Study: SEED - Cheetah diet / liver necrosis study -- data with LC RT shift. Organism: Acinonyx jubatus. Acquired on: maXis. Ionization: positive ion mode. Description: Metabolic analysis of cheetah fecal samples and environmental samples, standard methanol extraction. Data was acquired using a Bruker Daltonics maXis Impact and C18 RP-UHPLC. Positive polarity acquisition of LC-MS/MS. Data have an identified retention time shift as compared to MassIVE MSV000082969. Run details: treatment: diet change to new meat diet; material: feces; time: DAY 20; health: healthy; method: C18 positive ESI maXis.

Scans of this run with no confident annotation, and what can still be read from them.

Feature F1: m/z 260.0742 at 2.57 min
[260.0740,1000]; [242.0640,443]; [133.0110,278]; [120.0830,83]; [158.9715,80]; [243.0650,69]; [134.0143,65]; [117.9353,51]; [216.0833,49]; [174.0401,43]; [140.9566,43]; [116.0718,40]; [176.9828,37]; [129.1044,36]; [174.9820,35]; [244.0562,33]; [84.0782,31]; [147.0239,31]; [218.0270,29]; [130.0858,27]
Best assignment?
[M+H]+ of C14H13NO2S; best candidate, uncertain: O=C(O)c1nc(CC2CC2)sc1-c1ccccc1. A better scan would help confirm this.
Peak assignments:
- 260.0740 C14H14NO2S+ (precursor)
- 242.0640 C14H12NOS+ (loss of H2O)
- 218.0270 C11H8NO2S+ (loss of C3H6)
- 216.0833 C13H14NS+ (loss of CO2)
- 133.0110 C8H5S+ (loss of C6H9NO2)
Structure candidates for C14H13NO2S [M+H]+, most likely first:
- O=C(O)c1nc(CC2CC2)sc1-c1ccccc1: 53%
- O=C(O)c1sc(CC2CC2)nc1-c1ccccc1: 7%
- CC1CC1c1nc(-c2ccccc2)c(C(=O)O)s1: 6%
- none of these: 34%

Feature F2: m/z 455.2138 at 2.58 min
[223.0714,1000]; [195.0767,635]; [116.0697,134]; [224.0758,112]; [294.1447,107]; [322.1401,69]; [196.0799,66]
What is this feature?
Tentative composition C20H31N4O8+. This spectrum alone may not be enough to confirm it.
Peak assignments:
- 322.1401 C15H20N3O5+ (loss of C5H11NO3)
- 294.1447 C14H20N3O4+ (loss of C6H11NO4)
- 223.0714 C10H11N2O4+
- 195.0767 C9H11N2O3+
- 116.0697 C5H10NO2+

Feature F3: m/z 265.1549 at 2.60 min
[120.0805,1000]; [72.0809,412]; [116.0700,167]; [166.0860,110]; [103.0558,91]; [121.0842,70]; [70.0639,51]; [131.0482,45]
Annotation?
Likely formula C14H20N2O3 ([M+H]+, ion C14H21N2O3+). Class: Carboxylic acids and derivatives.
Peak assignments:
- 166.0860 C9H12NO2+ (loss of C5H9NO)
- 131.0482 C9H7O+ (loss of C5H14N2O2)
- 120.0805 C8H10N+ (loss of C6H11NO3)
- 116.0700 C5H10NO2+ (loss of C9H11NO)
- 72.0809 C4H10N+ (loss of C10H11NO3)
Structure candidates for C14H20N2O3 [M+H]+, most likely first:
- Valylphenylalanine, CC(C)C(N)C(=O)NC(Cc1ccccc1)C(=O)O: 10%
- none of these: 90%

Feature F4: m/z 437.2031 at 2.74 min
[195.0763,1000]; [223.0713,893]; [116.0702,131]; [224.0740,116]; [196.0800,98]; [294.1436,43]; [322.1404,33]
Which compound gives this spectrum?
Tentative composition C20H29N4O7+.
Peak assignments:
- 294.1436 C14H20N3O4+ (loss of C6H9NO3)
- 223.0713 C10H11N2O4+
- 195.0763 C9H11N2O3+
- 116.0702 C5H10NO2+

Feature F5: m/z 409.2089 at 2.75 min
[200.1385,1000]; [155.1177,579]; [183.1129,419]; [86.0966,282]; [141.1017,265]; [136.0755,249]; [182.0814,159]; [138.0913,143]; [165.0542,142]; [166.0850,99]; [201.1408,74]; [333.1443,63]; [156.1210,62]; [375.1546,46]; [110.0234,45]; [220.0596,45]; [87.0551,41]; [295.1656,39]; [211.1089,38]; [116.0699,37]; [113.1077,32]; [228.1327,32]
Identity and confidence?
Tentatively Asn-Leu-Tyr, CC(C)CC(NC(=O)C(N)CC(N)=O)C(=O)NC(Cc1ccc(O)cc1)C(=O)O or a related isomer (C19H28N4O6, [M+H]+). Class: Polypeptides.
Peak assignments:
- 333.1443 C17H21N2O5+ (loss of C2H8N2O)
- 220.0596 C11H10NO4+ (loss of C8H19N3O2)
- 200.1385 C9H18N3O2+
- 183.1129 C9H15N2O2+
- 182.0814 C9H12NO3+
- 165.0542 C9H9O3+
- 155.1177 C8H15N2O+
- 141.1017 C7H13N2O+
- 138.0913 C8H12NO+
- 136.0755 C8H10NO+
- 110.0234 C5H4NO2+
- 87.0551 C3H7N2O+
- 86.0966 C5H12N+
Structure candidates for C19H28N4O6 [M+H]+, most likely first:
- Asn-Leu-Tyr, CC(C)CC(NC(=O)C(N)CC(N)=O)C(=O)NC(Cc1ccc(O)cc1)C(=O)O: 42%
- Asn-Ile-Tyr, CCC(C)C(NC(=O)C(N)CC(N)=O)C(=O)NC(Cc1ccc(O)cc1)C(=O)O: 10%
- none of these: 48%

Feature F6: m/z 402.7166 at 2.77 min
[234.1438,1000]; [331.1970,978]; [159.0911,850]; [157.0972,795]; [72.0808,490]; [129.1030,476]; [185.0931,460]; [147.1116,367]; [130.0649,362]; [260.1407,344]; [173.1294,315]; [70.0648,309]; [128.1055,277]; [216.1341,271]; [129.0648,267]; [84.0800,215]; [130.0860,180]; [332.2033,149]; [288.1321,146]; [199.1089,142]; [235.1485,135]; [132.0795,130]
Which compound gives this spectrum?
Low-mass fragments fit 159.0911 C10H11N2+, 157.0972 C7H13N2O2+, 130.0649 C9H8N+, 84.0800 C5H10N+, 72.0808 C4H10N+, 70.0648 C4H8N+.

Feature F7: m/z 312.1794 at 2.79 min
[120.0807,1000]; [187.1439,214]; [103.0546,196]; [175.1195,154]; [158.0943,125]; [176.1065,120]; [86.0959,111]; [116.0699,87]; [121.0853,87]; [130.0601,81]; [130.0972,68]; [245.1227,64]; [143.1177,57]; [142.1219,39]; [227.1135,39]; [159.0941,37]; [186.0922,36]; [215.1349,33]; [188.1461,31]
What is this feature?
Low-mass fragments fit 143.1177 C7H15N2O+, 130.0972 C5H12N3O+, 120.0807 C8H10N+, 116.0699 C5H10NO2+, 103.0546 C8H7+, 86.0959 C5H12N+. Ranked ion formulas (unconfirmed): C16H26NO5+ (score 0.25, explains 61%).

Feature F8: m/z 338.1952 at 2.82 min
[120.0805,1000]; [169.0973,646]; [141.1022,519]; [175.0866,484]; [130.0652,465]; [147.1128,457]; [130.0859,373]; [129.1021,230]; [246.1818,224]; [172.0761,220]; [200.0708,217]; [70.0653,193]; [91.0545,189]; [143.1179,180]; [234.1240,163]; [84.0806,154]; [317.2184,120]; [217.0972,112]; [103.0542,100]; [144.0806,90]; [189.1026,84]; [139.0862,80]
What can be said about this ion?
Low-mass fragments fit 147.1128 C6H15N2O2+, 144.0806 C10H10N+, 143.1179 C7H15N2O+, 141.1022 C7H13N2O+, 130.0652 C9H8N+, 129.1021 C6H13N2O+, 120.0805 C8H10N+, 103.0542 C8H7+, 91.0545 C7H7+, 84.0806 C5H10N+, 70.0653 C4H8N+.
